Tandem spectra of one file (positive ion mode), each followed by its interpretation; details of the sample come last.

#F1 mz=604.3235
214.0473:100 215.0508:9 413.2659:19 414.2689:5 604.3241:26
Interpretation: Best ion formula, uncertain: C34H47NNaO7+. Confidence 0.64. Retention time: 5.0 min.
Peak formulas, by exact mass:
  604.3241: C34H47NNaO7+ (precursor)
  214.0473: C10H9NNaO3+
Chance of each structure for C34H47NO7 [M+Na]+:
  CC(CCC(=O)O)C1CCC2C3C(O)CC4CC(OC(=O)CC5C(=O)Nc6ccccc65)CCC4(C)C3CC(O)C12C (in silico), p=0.23
  other, p=0.77

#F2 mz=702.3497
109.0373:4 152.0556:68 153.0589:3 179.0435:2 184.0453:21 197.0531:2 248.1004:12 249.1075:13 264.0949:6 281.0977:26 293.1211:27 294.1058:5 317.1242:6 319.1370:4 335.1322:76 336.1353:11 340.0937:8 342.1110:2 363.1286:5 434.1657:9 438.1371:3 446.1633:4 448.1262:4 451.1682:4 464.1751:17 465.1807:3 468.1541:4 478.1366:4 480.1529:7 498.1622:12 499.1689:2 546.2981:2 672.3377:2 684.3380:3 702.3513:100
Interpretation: C33H53N5NaO8S+; most likely C33H53N5O8S as [M+Na]+. No structure assigned. Confidence 0.76. Retention time: 5.0 min.
Peak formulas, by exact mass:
  702.3513: C33H53N5NaO8S+ (precursor)
  451.1682: C23H28N2NaO4S+
  249.1075: C9H17N2O6+
  109.0373: C3H6N2NaO+

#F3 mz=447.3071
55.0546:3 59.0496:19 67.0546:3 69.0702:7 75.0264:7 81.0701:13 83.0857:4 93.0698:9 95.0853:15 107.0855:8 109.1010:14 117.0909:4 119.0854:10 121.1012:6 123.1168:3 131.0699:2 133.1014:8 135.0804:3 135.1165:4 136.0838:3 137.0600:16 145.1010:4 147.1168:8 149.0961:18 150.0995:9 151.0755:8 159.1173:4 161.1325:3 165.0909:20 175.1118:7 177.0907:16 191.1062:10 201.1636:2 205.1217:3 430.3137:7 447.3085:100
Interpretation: C25H44NaO5+; most likely C25H44O5 as [M+Na]+. No structure assigned. Another ion of the same compound would help confirm this. Confidence 0.85. Retention time: 5.0 min.
Peak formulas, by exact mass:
  447.3085: C25H44NaO5+ (precursor)
  205.1217: C13H17O2+
  201.1636: C15H21+
  191.1062: C12H15O2+
  177.0907: C11H13O2+
  175.1118: C12H15O+
  165.0909: C10H13O2+
  161.1325: C12H17+
  159.1173: C12H15+
  151.0755: C9H11O2+
  149.0961: C10H13O+
  147.1168: C11H15+
  145.1010: C11H13+
  137.0600: C8H9O2+
  135.1165: C10H15+
  135.0804: C9H11O+
  133.1014: C10H13+
  131.0699: C6H11O3+
  123.1168: C9H15+
  121.1012: C9H13+
  119.0854: C9H11+
  117.0909: C6H13O2+
  109.1010: C8H13+
  107.0855: C8H11+
  95.0853: C7H11+
  93.0698: C7H9+
  83.0857: C6H11+
  81.0701: C6H9+
  69.0702: C5H9+
  67.0546: C5H7+
  59.0496: C3H7O+
  55.0546: C4H7+

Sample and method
Source: Mus musculus
Instrument: Q Exactive
Run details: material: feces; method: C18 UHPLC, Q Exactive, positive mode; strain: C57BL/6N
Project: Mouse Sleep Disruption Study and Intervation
Tags: Sleep Disruption
Repository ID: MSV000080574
